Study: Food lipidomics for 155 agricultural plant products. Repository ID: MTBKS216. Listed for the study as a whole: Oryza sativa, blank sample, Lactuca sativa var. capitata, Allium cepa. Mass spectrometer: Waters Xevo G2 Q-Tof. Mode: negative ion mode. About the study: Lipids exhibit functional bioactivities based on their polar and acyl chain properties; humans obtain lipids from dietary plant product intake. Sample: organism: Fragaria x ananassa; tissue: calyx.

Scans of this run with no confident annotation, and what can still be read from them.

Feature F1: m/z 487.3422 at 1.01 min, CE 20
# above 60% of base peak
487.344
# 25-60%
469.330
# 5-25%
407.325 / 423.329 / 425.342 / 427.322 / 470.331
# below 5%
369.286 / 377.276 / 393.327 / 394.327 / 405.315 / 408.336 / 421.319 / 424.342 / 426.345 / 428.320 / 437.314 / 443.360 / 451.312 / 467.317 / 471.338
The ion is C30H47O5-. This scan alone may not settle the call. (p = 0.98).
Peak assignments: 405.315: C29H41O- loss of CH6O4 | 423.329: C29H43O2- loss of CH2O2 + H2O | 425.342: C29H45O2- loss of CH2O3 | 427.322: C28H43O3- loss of C2H4O2 | 469.330: C30H45O4- loss of H2O | 487.344: C30H47O5- precursor

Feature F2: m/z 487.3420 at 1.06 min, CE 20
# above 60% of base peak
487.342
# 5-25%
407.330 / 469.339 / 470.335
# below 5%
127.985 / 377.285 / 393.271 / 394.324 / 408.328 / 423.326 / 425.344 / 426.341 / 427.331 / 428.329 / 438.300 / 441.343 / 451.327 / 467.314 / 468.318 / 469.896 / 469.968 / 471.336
The ion is C30H47O5-. This scan alone may not settle the call.

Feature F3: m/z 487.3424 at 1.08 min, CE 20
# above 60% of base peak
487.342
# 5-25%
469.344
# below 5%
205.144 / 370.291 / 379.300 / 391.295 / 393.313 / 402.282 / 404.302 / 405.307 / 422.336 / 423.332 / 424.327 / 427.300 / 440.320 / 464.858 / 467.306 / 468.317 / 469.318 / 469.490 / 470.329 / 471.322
Tentative composition C30H47O5-. This scan alone may not settle the call.

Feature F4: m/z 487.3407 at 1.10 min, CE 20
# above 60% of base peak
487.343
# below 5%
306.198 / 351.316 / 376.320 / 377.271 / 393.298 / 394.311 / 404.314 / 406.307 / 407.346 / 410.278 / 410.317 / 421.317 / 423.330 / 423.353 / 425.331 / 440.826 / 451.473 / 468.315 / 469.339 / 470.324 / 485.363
The ion is C30H47O5-. This scan alone may not settle the call.

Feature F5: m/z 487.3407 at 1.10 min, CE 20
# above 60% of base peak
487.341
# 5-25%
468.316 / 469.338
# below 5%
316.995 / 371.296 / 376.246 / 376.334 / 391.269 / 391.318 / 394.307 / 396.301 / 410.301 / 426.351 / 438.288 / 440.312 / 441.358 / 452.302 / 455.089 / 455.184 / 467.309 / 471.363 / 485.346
Tentative composition C30H47O5-.

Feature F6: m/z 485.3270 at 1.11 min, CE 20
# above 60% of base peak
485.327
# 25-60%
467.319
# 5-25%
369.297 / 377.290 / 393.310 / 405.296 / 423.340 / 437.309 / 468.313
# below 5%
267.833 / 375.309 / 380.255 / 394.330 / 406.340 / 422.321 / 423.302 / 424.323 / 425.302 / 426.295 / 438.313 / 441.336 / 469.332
Tentative composition C30H45O5-.

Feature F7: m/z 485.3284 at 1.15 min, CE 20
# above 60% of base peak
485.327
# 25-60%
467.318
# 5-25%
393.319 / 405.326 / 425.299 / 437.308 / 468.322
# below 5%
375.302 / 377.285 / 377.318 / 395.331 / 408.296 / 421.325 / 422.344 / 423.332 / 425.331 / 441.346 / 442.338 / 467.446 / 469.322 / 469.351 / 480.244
Tentative composition C30H45O5-. (p = 0.78).
Peak assignments: 375.302: C28H39- | 377.285: C27H37O- | 393.319: C28H41O- loss of C2H4O4 | 437.308: C29H41O3- loss of CH4O2 | 467.318: C30H43O4- loss of H2O | 485.327: C30H45O5- precursor

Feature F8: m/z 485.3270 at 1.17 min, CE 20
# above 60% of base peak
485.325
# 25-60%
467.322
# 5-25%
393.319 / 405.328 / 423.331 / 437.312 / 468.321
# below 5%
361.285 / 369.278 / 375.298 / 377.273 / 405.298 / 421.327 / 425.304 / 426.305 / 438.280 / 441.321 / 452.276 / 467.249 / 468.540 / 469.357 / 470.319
The ion is C30H45O5-.

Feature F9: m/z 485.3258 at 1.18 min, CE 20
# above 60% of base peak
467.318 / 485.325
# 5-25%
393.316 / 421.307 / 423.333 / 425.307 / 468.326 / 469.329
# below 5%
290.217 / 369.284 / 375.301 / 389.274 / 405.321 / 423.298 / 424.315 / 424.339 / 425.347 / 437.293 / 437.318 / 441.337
The ion is C30H45O5-. This scan alone may not settle the call. (p = 0.95).
Peak assignments: 393.316: C28H41O- loss of C2H4O4 | 421.307: C29H41O2- loss of CH2O2 + H2O | 425.307: C28H41O3- loss of C2H4O2 | 467.318: C30H43O4- loss of H2O | 485.325: C30H45O5- precursor

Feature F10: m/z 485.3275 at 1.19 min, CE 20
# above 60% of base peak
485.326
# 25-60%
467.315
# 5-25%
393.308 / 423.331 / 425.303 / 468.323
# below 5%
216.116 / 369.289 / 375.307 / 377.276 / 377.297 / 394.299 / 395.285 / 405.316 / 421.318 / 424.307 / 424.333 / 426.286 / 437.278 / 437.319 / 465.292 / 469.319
The ion is C30H45O5-. This scan alone may not settle the call. (p = 0.94).
Peak assignments: 375.307: C28H39- | 405.316: C29H41O- loss of CH4O4 | 425.303: C28H41O3- loss of C2H4O2 | 467.315: C30H43O4- loss of H2O | 485.326: C30H45O5- precursor

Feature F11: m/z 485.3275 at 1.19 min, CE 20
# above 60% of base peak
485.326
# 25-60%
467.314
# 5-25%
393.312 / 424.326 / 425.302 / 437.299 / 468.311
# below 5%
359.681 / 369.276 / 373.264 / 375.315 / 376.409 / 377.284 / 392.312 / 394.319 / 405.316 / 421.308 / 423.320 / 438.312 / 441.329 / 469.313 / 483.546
The ion is C30H45O5-. This scan alone may not settle the call. (p = 0.91).
Peak assignments: 369.276: C25H37O2- | 377.284: C27H37O- | 393.312: C28H41O- loss of C2H4O4 | 405.316: C29H41O- loss of CH4O4 | 421.308: C29H41O2- loss of CH2O2 + H2O | 425.302: C28H41O3- loss of C2H4O2 | 467.314: C30H43O4- loss of H2O | 485.326: C30H45O5- precursor

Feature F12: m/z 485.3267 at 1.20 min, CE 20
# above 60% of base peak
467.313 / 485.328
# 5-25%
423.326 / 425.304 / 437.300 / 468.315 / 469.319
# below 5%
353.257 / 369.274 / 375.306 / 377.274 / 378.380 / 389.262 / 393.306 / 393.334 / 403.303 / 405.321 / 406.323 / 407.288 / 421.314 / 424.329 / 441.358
The ion is C30H45O5-. This scan alone may not settle the call. (p = 0.97).
Peak assignments: 375.306: C28H39- | 421.314: C29H41O2- loss of CH2O2 + H2O | 423.326: C29H43O2- loss of CH2O3 | 425.304: C28H41O3- loss of C2H4O2 | 467.313: C30H43O4- loss of H2O | 485.328: C30H45O5- precursor

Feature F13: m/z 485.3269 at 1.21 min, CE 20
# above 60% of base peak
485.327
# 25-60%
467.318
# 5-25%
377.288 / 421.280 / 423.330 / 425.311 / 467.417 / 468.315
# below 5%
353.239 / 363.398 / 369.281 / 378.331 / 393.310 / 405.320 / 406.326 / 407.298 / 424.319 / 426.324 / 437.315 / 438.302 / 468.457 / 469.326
The ion is C30H45O5-. This scan alone may not settle the call. (p = 0.94).
Peak assignments: 369.281: C25H37O2- | 377.288: C27H37O- | 407.298: C28H39O2- loss of C2H6O3 | 467.318: C30H43O4- loss of H2O | 485.327: C30H45O5- precursor

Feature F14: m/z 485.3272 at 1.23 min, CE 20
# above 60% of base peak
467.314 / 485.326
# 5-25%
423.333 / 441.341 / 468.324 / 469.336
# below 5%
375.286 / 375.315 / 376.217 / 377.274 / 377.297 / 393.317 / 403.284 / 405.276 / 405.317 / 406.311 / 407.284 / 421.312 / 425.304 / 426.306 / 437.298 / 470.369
The ion is C30H45O5-. This scan alone may not settle the call. (p = 0.95).
Peak assignments: 393.317: C28H41O- loss of C2H4O4 | 405.317: C29H41O- loss of CH4O4 | 425.304: C28H41O3- loss of C2H4O2 | 441.341: C29H45O3- loss of CO2 | 467.314: C30H43O4- loss of H2O | 485.326: C30H45O5- precursor

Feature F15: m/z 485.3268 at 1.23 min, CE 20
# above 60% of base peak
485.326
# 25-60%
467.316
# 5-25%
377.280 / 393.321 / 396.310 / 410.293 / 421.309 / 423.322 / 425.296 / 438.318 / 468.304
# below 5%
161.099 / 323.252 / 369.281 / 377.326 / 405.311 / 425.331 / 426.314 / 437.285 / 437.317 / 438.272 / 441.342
The ion is C30H45O5-.

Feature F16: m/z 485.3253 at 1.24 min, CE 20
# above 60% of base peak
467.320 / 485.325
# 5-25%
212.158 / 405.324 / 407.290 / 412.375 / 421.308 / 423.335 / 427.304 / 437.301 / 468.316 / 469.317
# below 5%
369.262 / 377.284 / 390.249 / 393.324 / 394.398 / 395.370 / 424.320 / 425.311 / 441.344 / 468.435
Tentative composition C30H45O5-. (p = 0.80).
Peak assignments: 369.262: C21H37O5- | 377.284: C27H37O- | 421.308: C29H41O2- loss of CH2O2 + H2O | 467.320: C30H43O4- loss of H2O | 485.325: C30H45O5- precursor

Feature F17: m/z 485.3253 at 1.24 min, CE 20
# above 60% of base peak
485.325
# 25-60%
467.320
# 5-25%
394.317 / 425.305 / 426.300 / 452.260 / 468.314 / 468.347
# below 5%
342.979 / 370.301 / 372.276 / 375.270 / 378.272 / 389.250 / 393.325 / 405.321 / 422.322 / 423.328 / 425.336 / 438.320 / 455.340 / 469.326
Tentative composition C30H45O5-.

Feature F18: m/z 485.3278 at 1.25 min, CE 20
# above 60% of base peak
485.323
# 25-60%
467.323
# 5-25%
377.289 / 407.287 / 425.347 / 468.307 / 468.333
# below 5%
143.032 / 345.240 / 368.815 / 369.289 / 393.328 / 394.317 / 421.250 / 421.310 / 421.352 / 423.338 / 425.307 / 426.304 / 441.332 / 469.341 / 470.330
The ion is C30H45O5-. This scan alone may not settle the call.

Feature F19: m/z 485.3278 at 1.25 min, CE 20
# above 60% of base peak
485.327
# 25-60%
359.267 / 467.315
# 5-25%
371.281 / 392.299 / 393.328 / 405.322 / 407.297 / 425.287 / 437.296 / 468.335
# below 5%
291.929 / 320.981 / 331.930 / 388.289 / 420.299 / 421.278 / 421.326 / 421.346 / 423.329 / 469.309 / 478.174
Tentative composition C30H45O5-.

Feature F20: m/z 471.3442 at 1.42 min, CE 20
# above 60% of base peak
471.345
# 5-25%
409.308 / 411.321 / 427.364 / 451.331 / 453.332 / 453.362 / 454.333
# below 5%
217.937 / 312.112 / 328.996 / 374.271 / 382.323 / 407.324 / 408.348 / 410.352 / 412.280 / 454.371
Tentative composition C30H47O4-. This scan alone may not settle the call.

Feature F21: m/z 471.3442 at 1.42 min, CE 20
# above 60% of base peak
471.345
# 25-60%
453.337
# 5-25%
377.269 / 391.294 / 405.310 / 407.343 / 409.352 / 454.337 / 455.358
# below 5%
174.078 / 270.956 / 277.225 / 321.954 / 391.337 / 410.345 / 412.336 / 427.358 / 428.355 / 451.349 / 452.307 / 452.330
Ion C30H47O4-, likely [M-H]- of C30H48O4; structure open. This scan alone may not settle the call. (p = 0.76).
Peak assignments: 377.269: C23H37O4- loss of C7H10 | 391.337: C29H43- loss of CH4O4 | 427.358: C29H47O2- loss of CO2 | 453.337: C30H45O3- loss of H2O | 471.345: C30H47O4- precursor

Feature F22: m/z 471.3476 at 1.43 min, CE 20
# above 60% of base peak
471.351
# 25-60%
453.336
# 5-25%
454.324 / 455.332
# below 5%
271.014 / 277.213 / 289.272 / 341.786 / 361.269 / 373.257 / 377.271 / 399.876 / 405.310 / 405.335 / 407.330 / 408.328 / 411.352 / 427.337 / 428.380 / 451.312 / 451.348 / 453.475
Tentative composition C30H47O4-.
